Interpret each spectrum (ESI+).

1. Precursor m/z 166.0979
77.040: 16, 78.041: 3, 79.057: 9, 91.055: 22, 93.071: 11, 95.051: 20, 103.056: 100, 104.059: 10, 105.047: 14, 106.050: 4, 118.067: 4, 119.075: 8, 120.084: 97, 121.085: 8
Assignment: Tentative composition C8H12N3O+. This scan alone may not settle the call. Some main peaks are unassigned, so the spectrum may be mixed. Eluted at 0.7 min.

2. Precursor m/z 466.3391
157.099: 17, 158.088: 17, 159.117: 13 "C12H15+", 183.111: 19, 199.143: 17, 209.133: 34 "C16H17+", 211.157: 16, 213.162: 17 "C16H21+", 225.170: 15, 319.239: 44 "C24H31+ loss of C3H17NO3S", 337.253: 89, 338.265: 18, 412.285: 100 "C23H42NO3S+ loss of C4H6", 413.287: 31
Assignment: Tentative composition C27H48NO3S+. The call may need more than this one scan. Eluted at 3.6 min.
Chance of each structure for C27H47NO3S [M+H]+: CSCCNC(=O)CCC(C)C1CCC2C3CCC4CC(O)CCC4(C)C3CC(O)C12C (0.25) | CSCCNC(=O)CCC(C)C1CCC2C3C(O)CC4CC(O)CCC4(C)C3CCC12C (0.03) | none of these (0.72)

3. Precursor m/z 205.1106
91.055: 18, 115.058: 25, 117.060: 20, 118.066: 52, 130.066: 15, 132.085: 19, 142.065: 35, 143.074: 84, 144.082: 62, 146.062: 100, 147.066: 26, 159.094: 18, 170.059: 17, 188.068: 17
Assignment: Reads as calcium adduct ion (CaC6H19N3O2+). Eluted at 1.8 min.

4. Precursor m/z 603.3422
136.078: 29, 169.135: 16 "C9H17N2O+", 197.131: 19 "C15H17+", 227.103: 41, 231.108: 13 "C8H15N4O4+", 233.130: 38, 244.132: 100, 245.123: 19 "C9H17N4O4+", 261.122: 39, 326.177: 19, 360.196: 18 "C12H30N3O9+", 423.235: 13, 441.234: 16, 489.237: 17 "C24H33N4O7+ loss of C2H14N2O3"
Assignment: Tentative composition C26H47N6O10+. This ion alone may not settle the call. Eluted at 2.2 min.

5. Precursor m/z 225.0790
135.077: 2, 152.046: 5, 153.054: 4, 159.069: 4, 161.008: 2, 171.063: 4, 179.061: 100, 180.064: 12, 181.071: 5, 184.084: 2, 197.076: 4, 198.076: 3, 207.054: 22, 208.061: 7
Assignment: Tentative composition C12H9N4O+. Eluted at 3.4 min.

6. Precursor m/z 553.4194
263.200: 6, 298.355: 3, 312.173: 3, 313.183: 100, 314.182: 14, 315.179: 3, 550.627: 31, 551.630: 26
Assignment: Tentative composition C34H58NaO4+. This scan alone may not settle the call. Some main peaks are unassigned, so the spectrum may be mixed. Eluted at 7.6 min.

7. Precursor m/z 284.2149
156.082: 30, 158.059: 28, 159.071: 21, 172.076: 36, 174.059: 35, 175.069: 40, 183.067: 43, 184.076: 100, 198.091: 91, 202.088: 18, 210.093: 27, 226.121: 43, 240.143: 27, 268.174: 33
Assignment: Reads as calcium adduct ion (CaC14H32N2O+). Eluted at 4.5 min.

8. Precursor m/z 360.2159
70.068: 13, 71.071: 7, 83.063: 4, 104.052: 10, 105.056: 6 "C4H9O3+", 120.083: 7, 181.106: 4, 182.103: 5, 201.119: 8, 229.157: 100 "C16H21O+ loss of C5H9NO3", 230.162: 12, 239.137: 4, 263.137: 7, 315.200: 4
Assignment: Tentative composition C21H30NO4+. This scan alone may not settle the call. Eluted at 2.4 min.

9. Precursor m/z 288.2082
86.098: 100 "C5H12N+", 110.075: 9, 116.071: 9, 129.105: 11, 143.120: 9, 144.120: 10, 157.102: 5 "C12H13+ loss of C5H13N3O", 159.098: 7, 170.116: 6, 171.111: 14, 175.107: 11, 183.111: 5, 215.139: 23, 254.151: 7
Assignment: [M+H]+ of C17H25N3O; best candidate, uncertain: Proxazole, CCC(c1ccccc1)c1noc(CCN(CC)CC)n1. Eluted at 2.1 min.
Chance of each structure for C17H25N3O [M+H]+: Proxazole, CCC(c1ccccc1)c1noc(CCN(CC)CC)n1 (0.58) | none of these (0.42)

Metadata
Species: Pseudomonas aeruginosa
MS platform: microTOF LC
Run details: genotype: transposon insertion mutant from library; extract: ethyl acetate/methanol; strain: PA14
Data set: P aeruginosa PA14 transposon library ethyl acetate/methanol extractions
